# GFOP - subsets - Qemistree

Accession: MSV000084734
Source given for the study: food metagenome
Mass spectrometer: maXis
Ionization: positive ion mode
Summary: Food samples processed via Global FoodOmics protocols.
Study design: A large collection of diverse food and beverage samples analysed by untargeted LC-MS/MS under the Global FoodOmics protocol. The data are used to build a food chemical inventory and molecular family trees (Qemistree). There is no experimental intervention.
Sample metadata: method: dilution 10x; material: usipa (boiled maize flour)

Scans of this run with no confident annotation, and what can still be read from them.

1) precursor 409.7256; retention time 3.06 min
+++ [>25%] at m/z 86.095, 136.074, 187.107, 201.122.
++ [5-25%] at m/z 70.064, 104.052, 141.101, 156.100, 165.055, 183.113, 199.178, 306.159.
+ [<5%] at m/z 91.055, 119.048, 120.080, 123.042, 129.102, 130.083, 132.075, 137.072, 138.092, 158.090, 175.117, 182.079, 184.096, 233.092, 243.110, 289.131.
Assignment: By mass alone: 86.095 C5H12N+, 70.064 C4H8N+. Formula: undetermined. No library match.

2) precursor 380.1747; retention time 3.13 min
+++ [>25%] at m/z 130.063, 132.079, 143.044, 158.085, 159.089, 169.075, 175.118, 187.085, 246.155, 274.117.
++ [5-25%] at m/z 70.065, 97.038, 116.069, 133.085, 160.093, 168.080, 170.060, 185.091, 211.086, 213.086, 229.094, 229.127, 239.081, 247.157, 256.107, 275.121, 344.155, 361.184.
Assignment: By mass alone: 159.089 C10H11N2+, 143.044 C5H7N2O3+, 132.079 C9H10N+, 130.063 C9H8N+, 116.069 C5H10NO2+, 97.038 C4H5N2O+, 70.065 C4H8N+. Formula: undetermined. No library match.

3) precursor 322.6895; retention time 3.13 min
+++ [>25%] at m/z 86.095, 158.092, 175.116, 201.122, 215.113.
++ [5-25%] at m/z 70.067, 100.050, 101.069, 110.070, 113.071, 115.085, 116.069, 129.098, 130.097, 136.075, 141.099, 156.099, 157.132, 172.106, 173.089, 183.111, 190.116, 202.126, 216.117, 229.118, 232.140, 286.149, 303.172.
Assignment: By mass alone: 116.069 C5H10NO2+, 115.085 C5H11N2O+, 113.071 C5H9N2O+, 110.070 C5H8N3+, 101.069 C4H9N2O+, 86.095 C5H12N+. Formula: undetermined. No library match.

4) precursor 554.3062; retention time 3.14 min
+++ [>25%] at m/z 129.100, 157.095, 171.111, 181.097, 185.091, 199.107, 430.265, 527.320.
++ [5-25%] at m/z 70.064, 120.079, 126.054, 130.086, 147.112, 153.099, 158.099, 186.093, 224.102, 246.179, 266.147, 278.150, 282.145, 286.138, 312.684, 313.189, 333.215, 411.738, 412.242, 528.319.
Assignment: By mass alone: 130.086 C6H12NO2+, 120.079 C8H10N+, 70.064 C4H8N+. Formula: undetermined. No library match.

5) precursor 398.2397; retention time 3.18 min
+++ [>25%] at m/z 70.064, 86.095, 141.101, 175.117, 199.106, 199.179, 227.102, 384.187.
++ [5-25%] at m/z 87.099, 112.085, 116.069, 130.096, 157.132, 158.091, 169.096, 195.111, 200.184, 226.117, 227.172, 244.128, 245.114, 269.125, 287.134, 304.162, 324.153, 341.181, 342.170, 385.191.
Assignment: By mass alone: 116.069 C5H10NO2+, 86.095 C5H12N+, 70.064 C4H8N+. Formula: undetermined. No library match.

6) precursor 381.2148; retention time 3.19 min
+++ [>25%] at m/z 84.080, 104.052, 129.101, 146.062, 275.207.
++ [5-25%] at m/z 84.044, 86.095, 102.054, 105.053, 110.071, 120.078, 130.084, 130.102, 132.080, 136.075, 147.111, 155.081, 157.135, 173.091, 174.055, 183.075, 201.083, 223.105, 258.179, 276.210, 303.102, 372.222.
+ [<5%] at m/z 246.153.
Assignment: By mass alone: 147.111 C6H15N2O2+, 136.075 C8H10NO+, 132.080 C9H10N+, 102.054 C4H8NO2+, 86.095 C5H12N+, 84.080 C5H10N+, 84.044 C4H6NO+. Formula: undetermined. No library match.

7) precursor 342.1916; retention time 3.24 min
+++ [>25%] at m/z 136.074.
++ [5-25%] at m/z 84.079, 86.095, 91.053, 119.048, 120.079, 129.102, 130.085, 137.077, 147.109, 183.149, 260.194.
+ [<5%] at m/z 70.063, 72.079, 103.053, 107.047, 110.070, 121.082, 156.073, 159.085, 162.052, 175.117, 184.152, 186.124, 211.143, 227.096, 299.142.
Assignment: By mass alone: 129.102 C6H13N2O+, 120.079 C8H10N+, 91.053 C7H7+, 86.095 C5H12N+, 84.079 C5H10N+. Tentative formulas, best first: C18H24N5O2+ (81% of fragment height). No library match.

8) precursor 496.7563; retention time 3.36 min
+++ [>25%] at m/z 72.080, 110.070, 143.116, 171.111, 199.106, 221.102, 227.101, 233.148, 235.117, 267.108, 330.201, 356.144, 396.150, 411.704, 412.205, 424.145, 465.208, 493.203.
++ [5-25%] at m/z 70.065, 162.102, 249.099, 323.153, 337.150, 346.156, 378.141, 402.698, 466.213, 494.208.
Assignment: By mass alone: 110.070 C5H8N3+, 72.080 C4H10N+, 70.065 C4H8N+. Formula: undetermined. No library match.

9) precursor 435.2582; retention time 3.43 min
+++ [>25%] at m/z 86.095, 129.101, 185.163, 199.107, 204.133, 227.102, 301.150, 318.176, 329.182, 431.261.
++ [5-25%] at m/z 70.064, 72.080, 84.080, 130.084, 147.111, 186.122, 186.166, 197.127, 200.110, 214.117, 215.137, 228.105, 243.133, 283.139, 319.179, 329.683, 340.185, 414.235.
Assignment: By mass alone: 147.111 C6H15N2O2+, 86.095 C5H12N+, 84.080 C5H10N+, 72.080 C4H10N+, 70.064 C4H8N+. Formula: undetermined. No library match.

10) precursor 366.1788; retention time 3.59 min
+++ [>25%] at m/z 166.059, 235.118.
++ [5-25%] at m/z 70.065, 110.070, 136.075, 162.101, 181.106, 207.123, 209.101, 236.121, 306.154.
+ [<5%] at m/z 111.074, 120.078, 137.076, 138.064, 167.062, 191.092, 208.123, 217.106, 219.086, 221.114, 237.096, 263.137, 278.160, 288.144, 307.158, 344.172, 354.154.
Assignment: Losses from the precursor: C2H4O2 to 306.154. By mass alone: 136.075 C8H10NO+, 110.070 C5H8N3+, 70.065 C4H8N+. Formula: undetermined. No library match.

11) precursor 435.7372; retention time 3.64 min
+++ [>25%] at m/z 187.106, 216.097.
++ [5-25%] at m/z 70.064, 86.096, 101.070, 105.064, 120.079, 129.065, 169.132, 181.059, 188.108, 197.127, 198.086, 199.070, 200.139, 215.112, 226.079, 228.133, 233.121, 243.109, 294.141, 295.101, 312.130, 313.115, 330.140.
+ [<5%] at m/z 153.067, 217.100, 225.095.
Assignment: By mass alone: 120.079 C8H10N+, 105.064 C3H9N2O2+, 101.070 C4H9N2O+, 86.096 C5H12N+, 70.064 C4H8N+. Formula: undetermined. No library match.

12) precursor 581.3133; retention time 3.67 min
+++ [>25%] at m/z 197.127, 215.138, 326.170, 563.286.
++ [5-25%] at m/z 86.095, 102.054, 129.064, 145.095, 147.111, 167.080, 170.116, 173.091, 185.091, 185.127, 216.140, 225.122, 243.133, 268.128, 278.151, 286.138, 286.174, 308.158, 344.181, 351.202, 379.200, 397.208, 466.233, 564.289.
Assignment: By mass alone: 147.111 C6H15N2O2+, 145.095 C6H13N2O2+, 102.054 C4H8NO2+, 86.095 C5H12N+. Formula: undetermined. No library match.

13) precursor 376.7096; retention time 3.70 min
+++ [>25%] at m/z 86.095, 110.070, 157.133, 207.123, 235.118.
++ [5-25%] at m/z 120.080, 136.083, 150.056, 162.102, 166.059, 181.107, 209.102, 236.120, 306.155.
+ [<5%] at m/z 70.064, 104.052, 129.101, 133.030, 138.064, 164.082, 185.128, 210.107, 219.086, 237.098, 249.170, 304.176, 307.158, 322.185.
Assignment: By mass alone: 157.133 C8H17N2O+, 120.080 C8H10N+, 110.070 C5H8N3+, 86.095 C5H12N+. Formula: undetermined. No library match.

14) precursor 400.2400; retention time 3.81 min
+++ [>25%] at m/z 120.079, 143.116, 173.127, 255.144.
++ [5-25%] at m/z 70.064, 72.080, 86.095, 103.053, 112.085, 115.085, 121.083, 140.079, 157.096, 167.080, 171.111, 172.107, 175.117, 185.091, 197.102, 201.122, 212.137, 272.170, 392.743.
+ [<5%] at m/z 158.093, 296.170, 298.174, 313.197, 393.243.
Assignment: By mass alone: 120.079 C8H10N+, 115.085 C5H11N2O+, 112.085 C5H10N3+, 103.053 C8H7+, 86.095 C5H12N+, 72.080 C4H10N+, 70.064 C4H8N+. Formula: undetermined. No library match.

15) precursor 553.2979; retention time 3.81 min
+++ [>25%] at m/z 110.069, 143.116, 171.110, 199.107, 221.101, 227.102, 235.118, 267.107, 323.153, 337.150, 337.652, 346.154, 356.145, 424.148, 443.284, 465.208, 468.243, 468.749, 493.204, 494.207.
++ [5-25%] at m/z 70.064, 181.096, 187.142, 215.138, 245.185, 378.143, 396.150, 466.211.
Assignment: By mass alone: 70.064 C4H8N+. Formula: undetermined. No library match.

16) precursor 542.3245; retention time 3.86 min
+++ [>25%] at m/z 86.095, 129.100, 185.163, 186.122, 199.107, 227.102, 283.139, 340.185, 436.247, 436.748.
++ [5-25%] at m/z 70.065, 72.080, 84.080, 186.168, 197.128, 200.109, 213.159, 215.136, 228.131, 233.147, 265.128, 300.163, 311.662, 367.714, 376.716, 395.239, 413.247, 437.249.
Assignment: By mass alone: 86.095 C5H12N+, 84.080 C5H10N+, 72.080 C4H10N+, 70.065 C4H8N+. Formula: undetermined. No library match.

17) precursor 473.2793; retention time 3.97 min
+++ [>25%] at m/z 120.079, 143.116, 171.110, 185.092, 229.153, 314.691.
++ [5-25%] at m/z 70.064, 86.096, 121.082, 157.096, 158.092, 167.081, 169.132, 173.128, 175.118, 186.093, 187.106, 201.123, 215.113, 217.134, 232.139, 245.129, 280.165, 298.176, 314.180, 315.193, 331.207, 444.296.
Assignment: By mass alone: 120.079 C8H10N+, 86.096 C5H12N+, 70.064 C4H8N+. Formula: undetermined. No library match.

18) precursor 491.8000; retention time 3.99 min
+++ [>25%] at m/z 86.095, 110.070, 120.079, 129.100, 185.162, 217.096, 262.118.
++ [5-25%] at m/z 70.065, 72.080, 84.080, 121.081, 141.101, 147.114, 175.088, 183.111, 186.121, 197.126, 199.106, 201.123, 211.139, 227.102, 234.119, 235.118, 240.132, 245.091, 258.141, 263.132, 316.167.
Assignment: By mass alone: 120.079 C8H10N+, 86.095 C5H12N+, 84.080 C5H10N+, 72.080 C4H10N+, 70.065 C4H8N+. Formula: undetermined. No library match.

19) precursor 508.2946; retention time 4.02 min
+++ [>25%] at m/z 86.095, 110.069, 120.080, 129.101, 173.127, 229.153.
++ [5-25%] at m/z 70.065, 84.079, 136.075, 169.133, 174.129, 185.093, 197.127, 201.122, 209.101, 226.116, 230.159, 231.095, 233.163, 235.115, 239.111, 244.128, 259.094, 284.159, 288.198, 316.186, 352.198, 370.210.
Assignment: By mass alone: 169.133 C9H17N2O+, 120.080 C8H10N+, 86.095 C5H12N+, 84.079 C5H10N+, 70.065 C4H8N+. Formula: undetermined. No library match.
